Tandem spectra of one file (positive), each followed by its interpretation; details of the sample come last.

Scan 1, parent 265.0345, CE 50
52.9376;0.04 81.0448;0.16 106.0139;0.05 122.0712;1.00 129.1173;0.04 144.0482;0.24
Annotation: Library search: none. No confident formula. Low-mass fragments fit 81.0448 C4H5N2+. The spectrum may be mixed. Elutes at 5.9 min.

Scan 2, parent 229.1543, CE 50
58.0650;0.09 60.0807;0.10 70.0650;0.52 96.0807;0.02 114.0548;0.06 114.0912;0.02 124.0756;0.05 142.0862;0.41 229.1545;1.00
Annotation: Tentatively Tmap, CC(C(=O)N1CCCC1C(=O)[O-])[N+](C)(C)C (C11H21N2O3, [M]+). Likely class: Carboxylic acids and derivatives. (p = 0.70). Elutes at 5.9 min.
Peak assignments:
- 58.0650: C3H8N+
- 60.0807: C3H10N+
- 70.0650: C4H8N+
- 96.0807: C6H10N+
- 114.0548: C5H8NO2+
- 114.0912: C6H12NO+
- 124.0756: C7H10NO+
- 142.0862: C7H12NO2+ loss of C4H9NO
- 229.1545: C11H21N2O3+ precursor
Structure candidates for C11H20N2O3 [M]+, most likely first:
- Tmap, CC(C(=O)N1CCCC1C(=O)[O-])[N+](C)(C)C: 70%
- something else: 30%

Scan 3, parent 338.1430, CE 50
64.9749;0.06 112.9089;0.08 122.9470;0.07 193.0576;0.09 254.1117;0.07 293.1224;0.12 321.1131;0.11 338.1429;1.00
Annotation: Best ion formula, uncertain: C12H21N5NaO5+. This scan alone may not settle the call. Elutes at 5.9 min.

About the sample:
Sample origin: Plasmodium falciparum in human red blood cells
MS platform: Thermo Orbitrap Exploris 240
Run details: treatment: vehicle (DMSO); strain: PfD7-GFP; health: infected; material: red blood cells; time: 12 h; chromatography: HILIC; Atlantis Premier BEH Z-HILIC (100 x 2.1mm, 1.7um)
Project: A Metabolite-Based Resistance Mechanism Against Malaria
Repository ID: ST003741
